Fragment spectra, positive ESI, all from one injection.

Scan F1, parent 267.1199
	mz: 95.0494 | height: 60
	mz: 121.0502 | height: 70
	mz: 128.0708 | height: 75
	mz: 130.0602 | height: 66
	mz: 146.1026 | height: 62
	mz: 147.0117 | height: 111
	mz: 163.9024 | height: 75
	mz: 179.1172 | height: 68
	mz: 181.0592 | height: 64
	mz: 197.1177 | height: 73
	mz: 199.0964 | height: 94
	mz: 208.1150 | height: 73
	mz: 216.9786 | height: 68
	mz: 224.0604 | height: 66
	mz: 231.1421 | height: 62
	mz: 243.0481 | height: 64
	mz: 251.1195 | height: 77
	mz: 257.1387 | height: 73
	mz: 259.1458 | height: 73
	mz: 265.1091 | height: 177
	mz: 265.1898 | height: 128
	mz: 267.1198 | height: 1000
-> Tentative composition C12H20NaO5+. This ion alone may not settle the call. Observed at 166 s.

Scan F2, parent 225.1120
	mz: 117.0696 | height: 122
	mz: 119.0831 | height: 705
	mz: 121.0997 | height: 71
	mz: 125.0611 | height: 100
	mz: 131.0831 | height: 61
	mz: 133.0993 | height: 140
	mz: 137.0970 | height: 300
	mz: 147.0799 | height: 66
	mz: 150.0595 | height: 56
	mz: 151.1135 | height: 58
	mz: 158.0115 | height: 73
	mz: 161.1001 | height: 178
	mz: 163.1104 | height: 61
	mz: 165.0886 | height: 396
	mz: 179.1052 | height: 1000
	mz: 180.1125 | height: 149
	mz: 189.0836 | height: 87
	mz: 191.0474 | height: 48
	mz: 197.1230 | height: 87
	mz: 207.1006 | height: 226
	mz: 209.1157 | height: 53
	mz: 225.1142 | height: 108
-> Ion formula C12H17O4+; adduct and structure open. This scan alone may not settle the call. Observed at 167 s.

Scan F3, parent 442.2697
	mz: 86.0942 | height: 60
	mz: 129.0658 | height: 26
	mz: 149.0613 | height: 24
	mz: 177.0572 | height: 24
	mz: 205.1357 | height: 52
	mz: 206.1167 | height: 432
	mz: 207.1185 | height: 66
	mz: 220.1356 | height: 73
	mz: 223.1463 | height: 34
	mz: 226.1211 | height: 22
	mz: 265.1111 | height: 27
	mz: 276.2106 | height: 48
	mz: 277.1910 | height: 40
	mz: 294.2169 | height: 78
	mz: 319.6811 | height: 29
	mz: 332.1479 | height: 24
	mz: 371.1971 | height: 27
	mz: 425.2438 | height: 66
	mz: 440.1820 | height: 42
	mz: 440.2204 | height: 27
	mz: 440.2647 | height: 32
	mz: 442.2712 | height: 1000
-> Tentative composition C25H36N3O4+. This scan alone may not settle the call. Observed at 168 s.
Fragment ions: 442.2712: C25H36N3O4+ (precursor); 425.2438: C25H33N2O4+ loss of NH3; 371.1971: C21H27N2O4+ loss of C4H9N; 294.2169: C16H28N3O2+; 277.1910: C16H25N2O2+; 226.1211: C15H16NO+; 206.1167: C12H16NO2+; 129.0658: C5H9N2O2+

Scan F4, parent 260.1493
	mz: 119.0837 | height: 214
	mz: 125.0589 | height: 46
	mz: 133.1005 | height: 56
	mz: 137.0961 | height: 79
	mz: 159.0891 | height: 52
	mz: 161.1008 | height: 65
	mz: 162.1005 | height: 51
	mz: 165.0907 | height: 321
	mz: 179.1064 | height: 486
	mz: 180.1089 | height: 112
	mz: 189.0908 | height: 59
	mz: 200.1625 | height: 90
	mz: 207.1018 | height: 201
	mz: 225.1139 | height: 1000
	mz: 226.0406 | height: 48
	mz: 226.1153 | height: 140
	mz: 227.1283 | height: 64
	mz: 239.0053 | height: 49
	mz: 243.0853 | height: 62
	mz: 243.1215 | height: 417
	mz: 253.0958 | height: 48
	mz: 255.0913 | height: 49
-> Tentative composition C12H22NO5+. This ion alone may not settle the call. Observed at 168 s.

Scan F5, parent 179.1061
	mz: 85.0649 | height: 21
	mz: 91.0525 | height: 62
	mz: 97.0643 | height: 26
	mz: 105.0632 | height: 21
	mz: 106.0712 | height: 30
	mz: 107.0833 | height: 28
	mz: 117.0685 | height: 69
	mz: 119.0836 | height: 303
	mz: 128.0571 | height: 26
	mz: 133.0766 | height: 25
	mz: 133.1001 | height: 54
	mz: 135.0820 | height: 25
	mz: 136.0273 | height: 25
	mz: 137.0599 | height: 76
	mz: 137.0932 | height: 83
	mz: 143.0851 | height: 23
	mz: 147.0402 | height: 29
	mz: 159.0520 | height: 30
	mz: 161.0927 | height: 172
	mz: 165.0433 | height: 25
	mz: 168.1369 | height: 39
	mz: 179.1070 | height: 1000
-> Ion formula C11H15O2+; adduct and structure open. This scan alone may not settle the call. Observed at 168 s.

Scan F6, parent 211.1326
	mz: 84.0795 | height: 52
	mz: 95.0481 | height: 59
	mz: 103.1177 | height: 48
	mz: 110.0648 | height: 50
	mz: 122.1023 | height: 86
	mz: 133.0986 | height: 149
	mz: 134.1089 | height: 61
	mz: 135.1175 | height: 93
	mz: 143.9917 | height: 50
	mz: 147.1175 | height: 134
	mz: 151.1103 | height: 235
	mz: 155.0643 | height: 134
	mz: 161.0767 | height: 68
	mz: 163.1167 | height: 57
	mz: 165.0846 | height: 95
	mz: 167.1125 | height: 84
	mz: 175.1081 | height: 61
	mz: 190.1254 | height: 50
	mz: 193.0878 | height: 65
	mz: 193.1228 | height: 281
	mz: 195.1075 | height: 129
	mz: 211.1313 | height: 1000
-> Mass differences fit C2H4O2 to 151.1103. No formula scored well. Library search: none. Observed at 169 s.

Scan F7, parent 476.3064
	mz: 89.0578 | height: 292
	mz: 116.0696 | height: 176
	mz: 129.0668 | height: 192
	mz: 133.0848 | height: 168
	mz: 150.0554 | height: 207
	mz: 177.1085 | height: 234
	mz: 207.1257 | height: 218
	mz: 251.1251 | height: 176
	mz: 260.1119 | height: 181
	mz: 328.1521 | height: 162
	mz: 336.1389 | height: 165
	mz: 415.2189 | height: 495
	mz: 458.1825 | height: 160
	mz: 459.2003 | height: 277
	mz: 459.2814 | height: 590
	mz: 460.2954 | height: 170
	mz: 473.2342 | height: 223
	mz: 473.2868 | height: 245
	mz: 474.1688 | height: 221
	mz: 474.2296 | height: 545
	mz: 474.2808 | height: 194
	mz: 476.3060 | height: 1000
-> Tentative composition C20H46NO11+. Observed at 170 s.

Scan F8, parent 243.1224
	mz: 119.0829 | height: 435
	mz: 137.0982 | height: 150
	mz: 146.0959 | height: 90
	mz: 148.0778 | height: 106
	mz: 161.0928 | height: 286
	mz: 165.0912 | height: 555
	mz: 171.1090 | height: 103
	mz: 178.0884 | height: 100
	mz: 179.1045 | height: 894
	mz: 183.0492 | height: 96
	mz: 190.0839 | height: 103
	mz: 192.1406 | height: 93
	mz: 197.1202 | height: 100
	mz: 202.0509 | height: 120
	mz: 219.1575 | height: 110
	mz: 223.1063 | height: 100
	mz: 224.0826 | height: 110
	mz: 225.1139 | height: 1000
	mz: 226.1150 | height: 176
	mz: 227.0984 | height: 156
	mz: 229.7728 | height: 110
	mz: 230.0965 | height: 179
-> Ion formula C12H19O5+; adduct and structure open. Much of the strong signal is not assigned to this ion. Observed at 170 s.

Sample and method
Organism or sample type: Mus musculus
Acquired on: maXis
Preparation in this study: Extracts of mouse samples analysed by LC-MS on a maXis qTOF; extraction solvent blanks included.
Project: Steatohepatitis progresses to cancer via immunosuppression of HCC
